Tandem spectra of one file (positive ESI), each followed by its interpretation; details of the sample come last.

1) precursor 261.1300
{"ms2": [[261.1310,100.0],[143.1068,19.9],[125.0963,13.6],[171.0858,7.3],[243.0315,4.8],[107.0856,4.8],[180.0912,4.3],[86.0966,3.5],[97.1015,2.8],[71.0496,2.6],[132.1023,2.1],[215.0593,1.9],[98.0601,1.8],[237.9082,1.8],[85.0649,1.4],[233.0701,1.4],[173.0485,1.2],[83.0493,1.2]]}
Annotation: Low-mass fragments fit 107.0856 C8H11+, 97.1015 C7H13+, 83.0493 C5H7O+, 71.0496 C4H7O+. Eluted at 59 s.

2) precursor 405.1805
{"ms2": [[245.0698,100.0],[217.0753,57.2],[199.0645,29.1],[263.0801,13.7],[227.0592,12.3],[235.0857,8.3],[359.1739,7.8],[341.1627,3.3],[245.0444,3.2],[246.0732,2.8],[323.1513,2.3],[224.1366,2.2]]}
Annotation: Tentative formulas, best first: C16H29N4O6S+, score 0.22. Eluted at 54 s.

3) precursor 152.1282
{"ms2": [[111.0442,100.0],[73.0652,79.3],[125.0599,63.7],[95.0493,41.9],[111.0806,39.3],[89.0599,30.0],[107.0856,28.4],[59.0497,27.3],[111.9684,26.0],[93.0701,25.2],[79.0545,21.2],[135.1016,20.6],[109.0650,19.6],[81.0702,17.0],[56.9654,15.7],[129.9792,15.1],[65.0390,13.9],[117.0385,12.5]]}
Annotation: Ion formula C6H18NO3+; adduct and structure open. Some main peaks are unassigned, so the spectrum may be mixed. Eluted at 43 s.

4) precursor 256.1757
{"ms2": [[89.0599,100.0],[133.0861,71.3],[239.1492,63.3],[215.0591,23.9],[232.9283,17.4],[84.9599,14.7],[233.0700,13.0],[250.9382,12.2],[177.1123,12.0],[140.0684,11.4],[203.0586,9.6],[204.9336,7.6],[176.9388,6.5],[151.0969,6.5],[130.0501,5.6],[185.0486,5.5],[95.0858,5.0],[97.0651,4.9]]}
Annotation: [M+NH4]+ of C10H22O6; best candidate, uncertain: pentaethylene glycol, OCCOCCOCCOCCOCCO. Class: Organooxygen compounds. Eluted at 45 s.
Candidates for C10H22O6 [M+NH4]+, with the chance of each: pentaethylene glycol, OCCOCCOCCOCCOCCO (0.53); something else (0.47)
Assigned peaks: 239.1492 = C10H23O6+; 177.1123 = C8H17O4+; 151.0969 = C6H15O4+; 97.0651 = C6H9O+; 95.0858 = C7H11+; 89.0599 = C4H9O2+

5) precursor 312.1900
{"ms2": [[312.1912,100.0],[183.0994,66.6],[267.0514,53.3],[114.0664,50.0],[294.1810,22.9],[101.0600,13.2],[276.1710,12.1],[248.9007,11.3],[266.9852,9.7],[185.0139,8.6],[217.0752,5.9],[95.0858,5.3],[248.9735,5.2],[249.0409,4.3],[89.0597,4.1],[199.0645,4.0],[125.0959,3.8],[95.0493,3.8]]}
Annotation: Tentatively Val-pro-pro, CC(C)C(N)C(=O)N1CCCC1C(=O)N1CCCC1C(=O)O or a related isomer (C15H25N3O4, [M+H]+). A better scan would help confirm this. Eluted at 54 s.
Candidates for C15H25N3O4 [M+H]+, with the chance of each: Val-pro-pro, CC(C)C(N)C(=O)N1CCCC1C(=O)N1CCCC1C(=O)O (0.31); Pro-Val-Pro, CC(C)C(NC(=O)C1CCCN1)C(=O)N1CCCC1C(=O)O (0.03); something else (0.66)
Assigned peaks: 312.1912 = precursor; 294.1810 = C15H24N3O3+; 276.1710 = C15H22N3O2+; 183.0994 = C8H13N3O2+•; 125.0959 = C8H13O+; 114.0664 = C4H8N3O+; 101.0600 = C5H9O2+; 95.0858 = C7H11+; 95.0493 = C6H7O+

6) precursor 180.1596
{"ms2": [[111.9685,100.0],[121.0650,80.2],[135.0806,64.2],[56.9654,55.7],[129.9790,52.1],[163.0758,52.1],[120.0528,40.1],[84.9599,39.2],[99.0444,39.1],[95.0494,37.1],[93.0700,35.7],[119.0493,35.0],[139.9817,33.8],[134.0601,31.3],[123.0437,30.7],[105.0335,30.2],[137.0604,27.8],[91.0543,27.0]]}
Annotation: Ion formula probably C8H22NO3+. Another ion of the same compound would help confirm this. Some main peaks are unassigned, so the spectrum may be mixed. Eluted at 46 s.

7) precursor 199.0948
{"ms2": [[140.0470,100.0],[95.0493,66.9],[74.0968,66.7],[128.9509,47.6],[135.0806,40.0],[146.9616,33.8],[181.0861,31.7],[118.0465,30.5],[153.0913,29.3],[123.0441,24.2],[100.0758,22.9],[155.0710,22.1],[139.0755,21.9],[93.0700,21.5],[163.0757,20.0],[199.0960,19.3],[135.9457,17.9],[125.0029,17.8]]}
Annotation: Low-mass fragments fit 155.0710 C8H11O3+, 93.0700 C7H9+. Eluted at 59 s.

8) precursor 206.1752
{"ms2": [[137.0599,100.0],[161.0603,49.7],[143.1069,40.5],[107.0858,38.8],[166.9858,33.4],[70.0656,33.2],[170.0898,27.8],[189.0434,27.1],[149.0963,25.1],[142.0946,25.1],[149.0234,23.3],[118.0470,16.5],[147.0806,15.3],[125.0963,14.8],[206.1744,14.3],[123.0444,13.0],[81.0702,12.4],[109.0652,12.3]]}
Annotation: Ion formula probably C10H24NO3+. Eluted at 52 s.

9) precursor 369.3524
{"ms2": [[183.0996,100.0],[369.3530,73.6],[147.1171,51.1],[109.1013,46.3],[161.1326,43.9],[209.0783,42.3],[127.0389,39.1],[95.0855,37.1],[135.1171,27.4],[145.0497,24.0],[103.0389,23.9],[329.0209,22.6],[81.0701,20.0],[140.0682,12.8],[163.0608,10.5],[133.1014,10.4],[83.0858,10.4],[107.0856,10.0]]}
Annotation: Ion formula probably C27H45+. Eluted at 55 s.

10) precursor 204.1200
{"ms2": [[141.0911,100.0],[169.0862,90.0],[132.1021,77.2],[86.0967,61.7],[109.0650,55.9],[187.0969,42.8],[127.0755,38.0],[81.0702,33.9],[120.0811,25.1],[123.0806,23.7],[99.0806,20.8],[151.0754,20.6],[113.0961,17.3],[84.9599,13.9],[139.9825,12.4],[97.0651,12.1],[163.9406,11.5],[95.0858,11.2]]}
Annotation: Ion formula C7H19NNaO4+; adduct and structure open. Another ion of the same compound would help confirm this. Eluted at 44 s.

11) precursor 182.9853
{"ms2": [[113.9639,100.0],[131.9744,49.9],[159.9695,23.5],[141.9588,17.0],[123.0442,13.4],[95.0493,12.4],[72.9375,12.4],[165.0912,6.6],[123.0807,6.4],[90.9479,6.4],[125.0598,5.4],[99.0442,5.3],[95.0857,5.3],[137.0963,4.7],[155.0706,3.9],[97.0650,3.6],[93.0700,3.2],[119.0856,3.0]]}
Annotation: Probably not a sample metabolite as such: iron adduct ion, FeC5H7N2O2+. A better scan would help confirm this. Eluted at 48 s.

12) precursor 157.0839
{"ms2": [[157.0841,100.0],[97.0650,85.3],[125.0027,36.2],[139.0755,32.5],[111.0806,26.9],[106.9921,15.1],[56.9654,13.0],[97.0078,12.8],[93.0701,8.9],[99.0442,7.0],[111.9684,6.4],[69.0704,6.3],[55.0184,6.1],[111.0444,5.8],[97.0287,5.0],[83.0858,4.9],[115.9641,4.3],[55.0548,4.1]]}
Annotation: Ion formula probably C6H14NaO3+. A better scan would help confirm this. Eluted at 47 s.

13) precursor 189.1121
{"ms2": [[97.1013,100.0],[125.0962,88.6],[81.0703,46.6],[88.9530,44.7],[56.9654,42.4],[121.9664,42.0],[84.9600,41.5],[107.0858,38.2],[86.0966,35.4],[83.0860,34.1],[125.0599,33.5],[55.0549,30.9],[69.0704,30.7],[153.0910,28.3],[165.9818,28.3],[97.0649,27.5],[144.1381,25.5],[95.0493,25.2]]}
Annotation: Neutral losses: 2 H2O to 153.0910, CH2O2 + H2O to 125.0962. Low-mass fragments fit 97.1013 C7H13+, 86.0966 C5H12N+, 83.0860 C6H11+, 81.0703 C6H9+, 69.0704 C5H9+, 55.0549 C4H7+. Eluted at 49 s.

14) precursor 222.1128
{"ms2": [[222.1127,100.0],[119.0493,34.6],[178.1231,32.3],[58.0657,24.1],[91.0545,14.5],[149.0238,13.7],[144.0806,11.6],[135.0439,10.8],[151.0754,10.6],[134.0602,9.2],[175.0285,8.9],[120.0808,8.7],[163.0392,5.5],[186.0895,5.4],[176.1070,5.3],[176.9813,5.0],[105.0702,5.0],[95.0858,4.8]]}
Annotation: Ion C12H16NO3+, likely [M+H]+ of C12H15NO3; structure open. Eluted at 49 s.
Assigned peaks: 222.1127 = precursor; 178.1231 = C11H16NO+; 176.1070 = C11H14NO+; 163.0392 = C9H7O3+; 151.0754 = C9H11O2+; 149.0238 = C8H5O3+; 144.0806 = C10H10N+; 135.0439 = C8H7O2+; 134.0602 = C8H8NO+; 120.0808 = C8H10N+; 119.0493 = C8H7O+; 105.0702 = C8H9+; 95.0858 = C7H11+; 91.0545 = C7H7+; 58.0657 = C3H8N+

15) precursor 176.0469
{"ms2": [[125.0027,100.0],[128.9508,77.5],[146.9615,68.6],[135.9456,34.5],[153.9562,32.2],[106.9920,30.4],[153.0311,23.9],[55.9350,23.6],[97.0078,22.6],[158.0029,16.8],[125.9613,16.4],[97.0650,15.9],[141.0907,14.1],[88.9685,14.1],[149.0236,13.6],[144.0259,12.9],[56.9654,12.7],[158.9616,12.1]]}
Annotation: Low-mass fragments fit 97.0650 C6H9O+. Eluted at 52 s.

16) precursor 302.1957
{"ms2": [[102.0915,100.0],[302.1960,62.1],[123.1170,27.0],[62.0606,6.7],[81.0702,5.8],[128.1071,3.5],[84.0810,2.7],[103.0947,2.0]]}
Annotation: [M+H]+ of C15H27NO5; best candidate, uncertain: CC1(C)CC(OC(=O)CCC(=O)O)CC(C)(C)N1CCO. Eluted at 57 s.
Candidates for C15H27NO5 [M+H]+, with the chance of each: CC1(C)CC(OC(=O)CCC(=O)O)CC(C)(C)N1CCO (0.66); CC1(C)CC(O)CC(C)(C)N1CCOC(=O)CCC(=O)O (0.05); CCON1C(C)(C)CC(OC(=O)CCC(=O)O)CC1(C)C (0.04); CC(O)N1C(C)(C)CC(OC(=O)CCC(=O)O)CC1(C)C (0.03); something else (0.22)
Assigned peaks: 302.1960 = precursor; 123.1170 = C9H15+; 102.0915 = C5H12NO+; 81.0702 = C6H9+; 62.0606 = C2H8NO+

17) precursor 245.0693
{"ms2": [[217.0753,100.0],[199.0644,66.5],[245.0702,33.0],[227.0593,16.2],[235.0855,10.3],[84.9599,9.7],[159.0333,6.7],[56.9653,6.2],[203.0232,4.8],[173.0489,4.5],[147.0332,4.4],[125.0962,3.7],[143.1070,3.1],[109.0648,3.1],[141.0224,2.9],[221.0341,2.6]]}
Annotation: Likely metal adduct ion. Eluted at 51 s.

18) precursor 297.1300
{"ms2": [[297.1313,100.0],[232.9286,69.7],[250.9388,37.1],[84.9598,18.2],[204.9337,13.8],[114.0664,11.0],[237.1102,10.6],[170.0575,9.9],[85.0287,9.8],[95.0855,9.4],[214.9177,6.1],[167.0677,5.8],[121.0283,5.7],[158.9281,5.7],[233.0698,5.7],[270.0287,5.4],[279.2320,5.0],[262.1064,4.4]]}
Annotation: Likely inorganic or metal-containing ion. A better scan would help confirm this. Eluted at 44 s.

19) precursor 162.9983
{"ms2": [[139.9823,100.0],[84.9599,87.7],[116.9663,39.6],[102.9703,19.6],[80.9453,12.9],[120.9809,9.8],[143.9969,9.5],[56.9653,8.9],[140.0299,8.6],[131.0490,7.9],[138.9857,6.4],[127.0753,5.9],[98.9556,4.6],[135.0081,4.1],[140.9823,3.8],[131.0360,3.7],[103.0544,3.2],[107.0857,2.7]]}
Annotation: Likely inorganic or metal-containing ion. A better scan would help confirm this. Eluted at 44 s.

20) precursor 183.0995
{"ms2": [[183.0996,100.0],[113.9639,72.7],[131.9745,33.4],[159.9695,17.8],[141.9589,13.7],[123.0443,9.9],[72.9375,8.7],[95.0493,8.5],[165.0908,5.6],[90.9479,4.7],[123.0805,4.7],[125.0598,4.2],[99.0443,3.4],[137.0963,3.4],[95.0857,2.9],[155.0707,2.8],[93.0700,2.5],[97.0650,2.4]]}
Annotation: Ion formula probably C6H11N6O+. A better scan would help confirm this. Some main peaks are unassigned, so the spectrum may be mixed. Eluted at 50 s.

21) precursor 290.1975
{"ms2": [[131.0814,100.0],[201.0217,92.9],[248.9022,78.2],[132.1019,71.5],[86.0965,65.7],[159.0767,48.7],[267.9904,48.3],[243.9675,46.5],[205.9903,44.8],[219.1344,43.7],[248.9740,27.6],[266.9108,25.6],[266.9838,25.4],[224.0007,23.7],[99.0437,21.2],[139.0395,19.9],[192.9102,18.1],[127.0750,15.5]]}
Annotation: Ion formula probably C14H28NO5+. A better scan would help confirm this. Some main peaks are unassigned, so the spectrum may be mixed. Eluted at 52 s.

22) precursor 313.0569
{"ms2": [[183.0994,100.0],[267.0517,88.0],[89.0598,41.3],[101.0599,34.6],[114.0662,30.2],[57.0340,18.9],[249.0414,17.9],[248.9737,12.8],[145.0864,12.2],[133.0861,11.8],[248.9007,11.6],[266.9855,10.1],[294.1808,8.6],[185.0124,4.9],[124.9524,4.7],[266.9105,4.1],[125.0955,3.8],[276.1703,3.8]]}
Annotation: Neutral losses: CH2O2 to 267.0517, CH2O2 + H2O to 249.0414. Low-mass fragments fit 89.0598 C4H9O2+, 57.0340 C3H5O+. Eluted at 56 s.

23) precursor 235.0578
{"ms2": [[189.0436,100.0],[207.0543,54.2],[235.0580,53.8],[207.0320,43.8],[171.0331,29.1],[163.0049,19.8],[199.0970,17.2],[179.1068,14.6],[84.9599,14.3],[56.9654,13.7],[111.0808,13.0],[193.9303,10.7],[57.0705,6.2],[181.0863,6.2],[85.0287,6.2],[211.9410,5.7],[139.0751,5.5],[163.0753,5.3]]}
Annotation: Ion formula probably C10H12NaO5+. A better scan would help confirm this. Some main peaks are unassigned, so the spectrum may be mixed. Eluted at 48 s.

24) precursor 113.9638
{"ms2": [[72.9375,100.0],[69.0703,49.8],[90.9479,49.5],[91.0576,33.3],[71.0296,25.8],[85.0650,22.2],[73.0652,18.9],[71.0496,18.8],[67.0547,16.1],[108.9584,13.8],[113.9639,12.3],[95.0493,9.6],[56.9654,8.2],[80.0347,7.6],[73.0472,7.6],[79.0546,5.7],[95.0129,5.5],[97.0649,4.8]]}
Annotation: Probably not a sample metabolite as such: iron adduct ion, FeC2H4NO+. A better scan would help confirm this. Eluted at 50 s.

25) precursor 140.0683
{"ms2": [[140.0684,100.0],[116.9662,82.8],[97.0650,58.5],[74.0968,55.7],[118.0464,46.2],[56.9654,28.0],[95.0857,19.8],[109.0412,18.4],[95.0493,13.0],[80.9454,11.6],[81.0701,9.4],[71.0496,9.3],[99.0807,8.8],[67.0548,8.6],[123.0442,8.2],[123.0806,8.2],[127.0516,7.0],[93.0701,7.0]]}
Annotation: Ion formula C5H11NNaO2+; adduct and structure open. Another ion of the same compound would help confirm this. Some main peaks are unassigned, so the spectrum may be mixed. Eluted at 50 s.

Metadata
Organism or sample type: Homo sapiens
Acquired on: Q Exactive
Extract: ethanol-water (9:1)
Clinical group: healthy
Method: C18 positive ESI, Q Exactive
Material: vagina
Project: Amerindians UrbanizationGradient
Keywords: feces, urine, skin, urban
MassIVE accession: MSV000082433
